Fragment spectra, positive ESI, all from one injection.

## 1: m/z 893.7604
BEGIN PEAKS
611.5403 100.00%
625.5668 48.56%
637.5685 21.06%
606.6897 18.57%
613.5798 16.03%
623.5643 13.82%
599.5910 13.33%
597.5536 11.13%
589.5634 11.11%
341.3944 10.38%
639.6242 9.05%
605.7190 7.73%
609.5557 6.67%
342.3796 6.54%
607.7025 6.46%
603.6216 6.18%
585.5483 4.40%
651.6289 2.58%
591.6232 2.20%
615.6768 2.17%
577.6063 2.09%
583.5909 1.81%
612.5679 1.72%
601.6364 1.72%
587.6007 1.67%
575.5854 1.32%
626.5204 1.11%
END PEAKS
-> Ion formula probably C56H102NaO6+. A better scan would help confirm this. Observed at 28.1 min.

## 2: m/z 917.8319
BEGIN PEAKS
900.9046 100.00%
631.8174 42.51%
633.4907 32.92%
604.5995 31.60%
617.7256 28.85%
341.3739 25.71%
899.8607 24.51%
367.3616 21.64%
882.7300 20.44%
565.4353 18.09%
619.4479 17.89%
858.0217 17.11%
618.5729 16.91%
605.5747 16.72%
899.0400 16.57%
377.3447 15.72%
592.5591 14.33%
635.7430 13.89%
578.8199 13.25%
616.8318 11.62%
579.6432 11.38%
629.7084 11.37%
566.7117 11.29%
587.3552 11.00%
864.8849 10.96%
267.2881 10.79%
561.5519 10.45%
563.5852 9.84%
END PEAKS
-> Ion formula probably C57H109N2O6+. This ion alone may not settle the call. Observed at 28.2 min.

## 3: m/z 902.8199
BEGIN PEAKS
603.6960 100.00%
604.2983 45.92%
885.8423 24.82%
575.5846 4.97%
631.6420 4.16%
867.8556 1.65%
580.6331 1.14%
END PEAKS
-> Ion formula probably C57H108NO6+. Observed at 28.2 min.

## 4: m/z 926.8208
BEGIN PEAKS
909.7884 100.00%
603.5600 61.28% = C36H75O6+
627.5464 34.79%
653.5981 27.78%
577.5631 14.87%
868.8914 11.51%
551.5198 10.85% = C39H67O+
605.5887 10.75% = C40H77O3+
625.5313 8.17%
891.9521 7.10%
339.3815 3.85%
289.2467 3.03%
579.6678 3.02%
629.6015 2.29%
655.5067 2.08%
601.5726 1.99%
315.2714 1.87%
341.2715 1.84%
891.2725 1.73%
271.2414 1.53%
841.8987 1.45%
681.6158 1.38%
908.2388 1.28%
580.6542 1.26%
910.7147 1.09%
575.6595 1.06%
674.5742 1.00%
END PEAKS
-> The ion is C59H108NO6+. Estimated probability 0.93. Observed at 28.1 min.

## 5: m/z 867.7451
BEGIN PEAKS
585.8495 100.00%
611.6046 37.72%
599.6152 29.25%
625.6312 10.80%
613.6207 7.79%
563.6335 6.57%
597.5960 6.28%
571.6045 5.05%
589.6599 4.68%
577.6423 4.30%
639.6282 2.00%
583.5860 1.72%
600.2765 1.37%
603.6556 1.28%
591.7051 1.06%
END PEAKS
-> The ion is C54H100NaO6+. A better scan would help confirm this. Observed at 28.0 min.

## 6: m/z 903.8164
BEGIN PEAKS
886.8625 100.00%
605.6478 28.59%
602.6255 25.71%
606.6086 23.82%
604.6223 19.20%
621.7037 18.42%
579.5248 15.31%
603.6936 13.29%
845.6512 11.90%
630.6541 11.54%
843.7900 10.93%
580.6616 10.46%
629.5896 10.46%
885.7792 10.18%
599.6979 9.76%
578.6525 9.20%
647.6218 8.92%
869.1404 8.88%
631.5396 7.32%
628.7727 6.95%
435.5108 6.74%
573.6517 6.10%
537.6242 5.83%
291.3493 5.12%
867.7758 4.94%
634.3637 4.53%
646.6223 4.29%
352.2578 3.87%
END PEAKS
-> Ion formula probably C56H107N2O6+. This ion alone may not settle the call. Observed at 28.1 min.

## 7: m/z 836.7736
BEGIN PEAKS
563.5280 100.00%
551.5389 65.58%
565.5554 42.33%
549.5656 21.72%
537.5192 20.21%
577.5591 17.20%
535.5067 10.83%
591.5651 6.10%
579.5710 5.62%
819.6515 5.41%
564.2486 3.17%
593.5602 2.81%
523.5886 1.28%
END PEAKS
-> The ion is C52H102NO6+. A better scan would help confirm this. Observed at 28.2 min.

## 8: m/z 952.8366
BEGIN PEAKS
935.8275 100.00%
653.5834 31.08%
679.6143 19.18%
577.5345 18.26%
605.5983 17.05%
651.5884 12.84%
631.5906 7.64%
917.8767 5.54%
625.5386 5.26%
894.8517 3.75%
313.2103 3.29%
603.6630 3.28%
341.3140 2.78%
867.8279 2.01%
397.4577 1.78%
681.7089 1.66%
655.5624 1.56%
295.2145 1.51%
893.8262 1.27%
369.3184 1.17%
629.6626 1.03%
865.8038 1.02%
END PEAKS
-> Ion formula probably C61H110NO6+. A better scan would help confirm this. Observed at 28.1 min.

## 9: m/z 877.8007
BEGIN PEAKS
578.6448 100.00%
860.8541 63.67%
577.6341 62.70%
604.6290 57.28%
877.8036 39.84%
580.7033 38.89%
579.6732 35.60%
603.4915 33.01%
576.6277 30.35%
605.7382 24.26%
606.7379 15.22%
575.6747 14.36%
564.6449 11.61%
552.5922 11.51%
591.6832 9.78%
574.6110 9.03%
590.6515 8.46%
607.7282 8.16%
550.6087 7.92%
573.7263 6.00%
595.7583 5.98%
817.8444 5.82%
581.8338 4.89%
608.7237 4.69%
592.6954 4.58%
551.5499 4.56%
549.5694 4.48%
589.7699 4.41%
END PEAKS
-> Ion formula probably C54H105N2O6+. A better scan would help confirm this. Observed at 28.1 min.

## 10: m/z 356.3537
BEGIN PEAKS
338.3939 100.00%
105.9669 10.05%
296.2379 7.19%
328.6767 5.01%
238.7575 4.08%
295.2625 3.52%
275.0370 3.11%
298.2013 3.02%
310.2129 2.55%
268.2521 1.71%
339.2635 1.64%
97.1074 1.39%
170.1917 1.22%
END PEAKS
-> The ion is C22H46NO2+. Some main peaks are unassigned, so the spectrum may be mixed. Observed at 28.1 min.

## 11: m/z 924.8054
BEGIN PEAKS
579.5893 100.00% = C42H75+
907.8069 29.13%
623.5897 14.54%
651.5702 12.34%
311.2420 7.10%
293.1750 3.77%
313.3867 1.44%
908.6179 1.15%
227.1961 1.02%
END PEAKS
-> Ion formula probably C59H106NO6+. Observed at 28.0 min.

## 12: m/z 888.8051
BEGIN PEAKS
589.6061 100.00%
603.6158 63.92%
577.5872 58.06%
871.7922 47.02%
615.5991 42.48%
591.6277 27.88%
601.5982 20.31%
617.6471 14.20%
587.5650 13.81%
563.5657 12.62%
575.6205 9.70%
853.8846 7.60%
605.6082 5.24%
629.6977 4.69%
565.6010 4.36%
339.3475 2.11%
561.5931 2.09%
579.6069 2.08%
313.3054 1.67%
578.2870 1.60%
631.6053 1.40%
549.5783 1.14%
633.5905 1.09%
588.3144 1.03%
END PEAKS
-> Ion formula probably C56H106NO6+. Observed at 28.2 min.

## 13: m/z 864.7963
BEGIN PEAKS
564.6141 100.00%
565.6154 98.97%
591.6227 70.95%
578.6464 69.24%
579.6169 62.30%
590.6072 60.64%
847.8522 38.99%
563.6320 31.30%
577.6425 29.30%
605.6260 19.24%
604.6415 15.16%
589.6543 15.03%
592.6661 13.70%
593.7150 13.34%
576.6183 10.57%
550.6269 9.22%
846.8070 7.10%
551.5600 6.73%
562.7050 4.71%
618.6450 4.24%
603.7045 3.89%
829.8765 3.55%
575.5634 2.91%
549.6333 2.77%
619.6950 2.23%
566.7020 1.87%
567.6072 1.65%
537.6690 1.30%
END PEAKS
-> Ion formula probably C54H104NO6+. The selected precursor is its M+2 isotope peak. Observed at 28.0 min.

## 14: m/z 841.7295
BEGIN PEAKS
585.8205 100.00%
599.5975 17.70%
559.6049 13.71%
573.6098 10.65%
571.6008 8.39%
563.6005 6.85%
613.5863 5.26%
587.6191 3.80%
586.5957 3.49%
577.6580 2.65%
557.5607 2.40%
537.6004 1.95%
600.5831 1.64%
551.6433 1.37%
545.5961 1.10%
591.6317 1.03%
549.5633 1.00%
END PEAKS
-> The ion is C52H98NaO6+. A better scan would help confirm this. Some main peaks are unassigned, so the spectrum may be mixed. Observed at 28.1 min.

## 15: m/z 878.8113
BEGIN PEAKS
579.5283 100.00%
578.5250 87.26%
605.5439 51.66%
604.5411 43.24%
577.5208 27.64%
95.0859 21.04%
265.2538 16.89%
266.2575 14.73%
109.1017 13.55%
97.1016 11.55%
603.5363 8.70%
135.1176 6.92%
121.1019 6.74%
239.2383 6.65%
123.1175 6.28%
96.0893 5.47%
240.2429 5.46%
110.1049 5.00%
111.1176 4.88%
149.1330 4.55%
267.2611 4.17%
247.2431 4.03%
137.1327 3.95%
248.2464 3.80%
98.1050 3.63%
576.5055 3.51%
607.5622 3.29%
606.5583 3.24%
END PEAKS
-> Ion formula probably C55H106NO6+. The selected precursor is its M+2 isotope peak. Observed at 28.2 min.

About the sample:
Source: Homo sapiens
Acquired on: LTQ Orbitrap Velos
Study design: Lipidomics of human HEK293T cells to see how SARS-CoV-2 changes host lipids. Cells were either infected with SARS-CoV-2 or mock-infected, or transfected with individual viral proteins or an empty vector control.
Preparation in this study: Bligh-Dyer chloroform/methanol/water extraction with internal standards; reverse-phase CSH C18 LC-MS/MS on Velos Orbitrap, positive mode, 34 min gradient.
Time: 48 h
Treatment: viral protein NSP13 plasmid
Strain: HEK293T
Material: cells
Study: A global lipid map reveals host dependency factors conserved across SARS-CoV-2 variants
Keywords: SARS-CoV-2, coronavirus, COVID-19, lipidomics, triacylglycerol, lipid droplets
